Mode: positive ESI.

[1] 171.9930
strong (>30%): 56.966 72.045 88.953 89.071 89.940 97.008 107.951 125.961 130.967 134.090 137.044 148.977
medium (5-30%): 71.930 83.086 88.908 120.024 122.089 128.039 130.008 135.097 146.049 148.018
Likely iron adduct ion: FeC4H8N2O2+. The spectrum may be mixed. Eluted at 299 s. Collision energy 50.

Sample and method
Mass spectrometer: Thermo Q Exactive HF hybrid Orbitrap
Run type: pooled QC
Run details: material: Phytoplankton
Dataset: Kīlauea lava fuels phytoplankton bloom in the North Pacific Ocean - study of particulate metabolites
